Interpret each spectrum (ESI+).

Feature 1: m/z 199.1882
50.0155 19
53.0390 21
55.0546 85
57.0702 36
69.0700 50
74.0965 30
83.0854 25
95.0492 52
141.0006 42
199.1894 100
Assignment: Likely formula C12H23NO ([M+H]+, ion C12H24NO+). What was isolated is the M+1 isotope of that ion. It comes off at 14.5 min.

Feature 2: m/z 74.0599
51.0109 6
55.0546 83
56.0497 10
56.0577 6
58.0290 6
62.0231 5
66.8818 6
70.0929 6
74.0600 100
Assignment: Composition C3H8NO+; not identified further. It comes off at 14.5 min.

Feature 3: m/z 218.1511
50.0156 50 C4H2+•
51.0233 68 C4H3+
53.0389 46 C4H5+
95.0491 100 C6H7O+
96.0525 46
105.0446 22
141.0000 29
143.9997 23
161.0258 29
218.1513 39 C12H21NNaO+ precursor
Assignment: Likely formula C12H21NO ([M+Na]+, ion C12H21NNaO+). This ion alone may not settle the call. It comes off at 14.5 min.

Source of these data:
Organism: Homo sapiens
Acquired on: Q Exactive
Study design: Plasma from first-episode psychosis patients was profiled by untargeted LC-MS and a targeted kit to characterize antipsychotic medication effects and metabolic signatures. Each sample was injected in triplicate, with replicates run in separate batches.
Clinical group: first episode psychosis
Material: plasma
Project: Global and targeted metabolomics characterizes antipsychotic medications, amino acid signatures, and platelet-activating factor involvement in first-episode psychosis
